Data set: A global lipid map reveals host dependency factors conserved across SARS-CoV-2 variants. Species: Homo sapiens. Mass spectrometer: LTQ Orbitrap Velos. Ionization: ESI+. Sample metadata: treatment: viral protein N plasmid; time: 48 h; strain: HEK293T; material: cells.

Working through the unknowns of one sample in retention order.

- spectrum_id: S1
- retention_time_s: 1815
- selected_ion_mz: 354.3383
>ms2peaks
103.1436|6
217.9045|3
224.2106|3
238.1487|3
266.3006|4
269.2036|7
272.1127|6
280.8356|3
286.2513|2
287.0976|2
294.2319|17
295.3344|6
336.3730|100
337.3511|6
Tentative composition C22H44NO2+. Some main peaks are unassigned, so the spectrum may be mixed.

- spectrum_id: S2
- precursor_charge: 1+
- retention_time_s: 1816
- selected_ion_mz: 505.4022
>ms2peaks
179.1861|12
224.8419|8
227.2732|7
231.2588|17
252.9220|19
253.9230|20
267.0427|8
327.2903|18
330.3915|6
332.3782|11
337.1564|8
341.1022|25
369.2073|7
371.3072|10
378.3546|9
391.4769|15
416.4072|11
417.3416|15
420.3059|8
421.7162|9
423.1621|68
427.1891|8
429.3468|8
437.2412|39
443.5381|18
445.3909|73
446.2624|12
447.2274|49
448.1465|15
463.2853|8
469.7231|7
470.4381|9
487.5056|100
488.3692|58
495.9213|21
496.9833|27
Tentative composition C30H53N2O4+. A better scan would help confirm this. Some main peaks are unassigned, so the spectrum may be mixed.

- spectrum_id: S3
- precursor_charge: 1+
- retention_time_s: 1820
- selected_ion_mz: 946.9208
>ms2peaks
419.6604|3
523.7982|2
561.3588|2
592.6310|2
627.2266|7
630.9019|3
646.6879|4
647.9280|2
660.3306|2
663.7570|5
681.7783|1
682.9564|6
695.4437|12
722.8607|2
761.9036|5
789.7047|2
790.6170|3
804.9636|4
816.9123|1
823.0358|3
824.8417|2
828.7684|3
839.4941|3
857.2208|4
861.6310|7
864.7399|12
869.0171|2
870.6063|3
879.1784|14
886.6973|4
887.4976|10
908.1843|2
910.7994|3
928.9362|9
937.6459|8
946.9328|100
Tentative composition C61H120NO5+. A better scan would help confirm this.

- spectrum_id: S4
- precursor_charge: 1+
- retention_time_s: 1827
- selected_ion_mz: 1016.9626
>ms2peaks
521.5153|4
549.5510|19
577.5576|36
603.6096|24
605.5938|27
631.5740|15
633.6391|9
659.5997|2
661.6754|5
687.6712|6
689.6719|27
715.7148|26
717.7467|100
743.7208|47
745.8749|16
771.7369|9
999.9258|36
Tentative composition C65H126NO6+.

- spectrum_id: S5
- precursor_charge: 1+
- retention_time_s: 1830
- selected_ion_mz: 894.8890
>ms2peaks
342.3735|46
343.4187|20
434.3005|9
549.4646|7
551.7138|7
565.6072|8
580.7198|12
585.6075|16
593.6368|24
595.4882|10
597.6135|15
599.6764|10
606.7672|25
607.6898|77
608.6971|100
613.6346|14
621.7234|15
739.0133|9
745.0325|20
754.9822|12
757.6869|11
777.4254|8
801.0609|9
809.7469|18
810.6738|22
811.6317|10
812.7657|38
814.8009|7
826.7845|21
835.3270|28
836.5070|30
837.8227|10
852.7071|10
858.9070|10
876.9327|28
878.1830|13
Tentative composition C57H116NO5+. A better scan would help confirm this.

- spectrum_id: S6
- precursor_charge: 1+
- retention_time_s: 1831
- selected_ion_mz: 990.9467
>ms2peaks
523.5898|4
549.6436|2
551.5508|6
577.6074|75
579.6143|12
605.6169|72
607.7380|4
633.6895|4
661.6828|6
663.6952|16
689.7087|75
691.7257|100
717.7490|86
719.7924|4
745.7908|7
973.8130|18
Tentative composition C63H124NO6+.

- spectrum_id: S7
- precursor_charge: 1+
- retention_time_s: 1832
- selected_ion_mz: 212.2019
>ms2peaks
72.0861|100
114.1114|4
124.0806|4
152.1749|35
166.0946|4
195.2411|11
Tentative composition C13H26NO+. Some main peaks are unassigned, so the spectrum may be mixed.

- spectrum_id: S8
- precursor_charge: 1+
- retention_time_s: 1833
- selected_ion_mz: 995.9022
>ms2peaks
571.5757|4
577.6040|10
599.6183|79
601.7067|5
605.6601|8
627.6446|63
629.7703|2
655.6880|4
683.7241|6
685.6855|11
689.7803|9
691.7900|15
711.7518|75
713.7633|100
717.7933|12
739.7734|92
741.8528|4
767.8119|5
Tentative composition C65H119O6+. A better scan would help confirm this.

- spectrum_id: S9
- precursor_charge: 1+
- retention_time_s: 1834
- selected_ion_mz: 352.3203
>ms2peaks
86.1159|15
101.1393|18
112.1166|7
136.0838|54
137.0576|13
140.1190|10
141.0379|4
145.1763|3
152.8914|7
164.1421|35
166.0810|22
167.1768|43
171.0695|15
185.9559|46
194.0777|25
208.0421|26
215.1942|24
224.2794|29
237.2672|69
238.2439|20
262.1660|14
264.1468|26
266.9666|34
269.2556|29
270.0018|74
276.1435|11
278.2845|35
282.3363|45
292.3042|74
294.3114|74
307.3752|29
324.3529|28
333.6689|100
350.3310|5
Tentative composition C20H43NNaO2+. Another ion of the same compound would help confirm this. Some main peaks are unassigned, so the spectrum may be mixed.

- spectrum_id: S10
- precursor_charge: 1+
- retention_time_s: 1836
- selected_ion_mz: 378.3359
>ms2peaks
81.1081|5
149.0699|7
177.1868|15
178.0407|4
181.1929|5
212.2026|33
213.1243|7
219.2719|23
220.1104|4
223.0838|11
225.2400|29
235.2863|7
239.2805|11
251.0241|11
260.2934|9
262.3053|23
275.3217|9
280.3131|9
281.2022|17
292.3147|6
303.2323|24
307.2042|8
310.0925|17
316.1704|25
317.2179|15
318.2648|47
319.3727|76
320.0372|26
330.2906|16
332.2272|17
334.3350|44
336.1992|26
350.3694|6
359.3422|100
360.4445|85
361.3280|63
The ion is C22H45NNaO2+. Another ion of the same compound would help confirm this. Some main peaks are unassigned, so the spectrum may be mixed.

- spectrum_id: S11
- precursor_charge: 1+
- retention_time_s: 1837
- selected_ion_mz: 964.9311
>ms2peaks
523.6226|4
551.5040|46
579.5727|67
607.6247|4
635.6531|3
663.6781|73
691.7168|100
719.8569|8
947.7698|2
Tentative composition C61H122NO6+.

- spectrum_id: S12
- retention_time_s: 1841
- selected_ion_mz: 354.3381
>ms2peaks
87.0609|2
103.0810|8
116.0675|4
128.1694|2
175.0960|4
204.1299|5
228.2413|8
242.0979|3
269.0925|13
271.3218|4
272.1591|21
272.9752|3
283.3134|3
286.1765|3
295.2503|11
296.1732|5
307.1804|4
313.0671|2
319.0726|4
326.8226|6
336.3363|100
Tentative composition C22H44NO2+. A better scan would help confirm this. Some main peaks are unassigned, so the spectrum may be mixed.

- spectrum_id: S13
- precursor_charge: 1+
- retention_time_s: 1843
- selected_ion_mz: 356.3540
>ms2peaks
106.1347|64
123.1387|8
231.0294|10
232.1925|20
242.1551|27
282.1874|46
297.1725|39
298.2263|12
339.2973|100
The ion is C22H46NO2+. Some main peaks are unassigned, so the spectrum may be mixed.

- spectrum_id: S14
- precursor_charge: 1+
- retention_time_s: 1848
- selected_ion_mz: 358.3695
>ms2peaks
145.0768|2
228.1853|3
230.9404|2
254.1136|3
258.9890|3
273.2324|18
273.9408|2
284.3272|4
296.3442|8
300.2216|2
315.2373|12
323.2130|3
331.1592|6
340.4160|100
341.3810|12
Tentative composition C22H48NO2+. Some main peaks are unassigned, so the spectrum may be mixed.

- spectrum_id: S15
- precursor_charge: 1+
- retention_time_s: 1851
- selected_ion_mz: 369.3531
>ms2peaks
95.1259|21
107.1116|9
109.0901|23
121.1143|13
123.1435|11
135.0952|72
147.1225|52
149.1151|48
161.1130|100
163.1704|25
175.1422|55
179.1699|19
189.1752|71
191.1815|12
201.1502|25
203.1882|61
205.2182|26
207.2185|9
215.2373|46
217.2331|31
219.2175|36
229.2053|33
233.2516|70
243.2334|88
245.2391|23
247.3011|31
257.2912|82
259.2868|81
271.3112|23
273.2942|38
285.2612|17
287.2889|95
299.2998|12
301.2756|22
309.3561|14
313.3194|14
The ion is C27H45+. A better scan would help confirm this. Some main peaks are unassigned, so the spectrum may be mixed.

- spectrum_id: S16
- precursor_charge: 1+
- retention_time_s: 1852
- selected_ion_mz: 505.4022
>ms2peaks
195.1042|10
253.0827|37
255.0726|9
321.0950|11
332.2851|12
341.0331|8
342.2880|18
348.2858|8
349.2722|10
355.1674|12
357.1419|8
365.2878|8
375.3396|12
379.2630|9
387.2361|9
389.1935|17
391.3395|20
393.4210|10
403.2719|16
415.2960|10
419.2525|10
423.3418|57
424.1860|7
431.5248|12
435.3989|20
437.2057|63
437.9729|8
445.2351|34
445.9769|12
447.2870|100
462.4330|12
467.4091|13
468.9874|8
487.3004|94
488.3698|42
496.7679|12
Tentative composition C30H53N2O4+. A better scan would help confirm this. Some main peaks are unassigned, so the spectrum may be mixed.
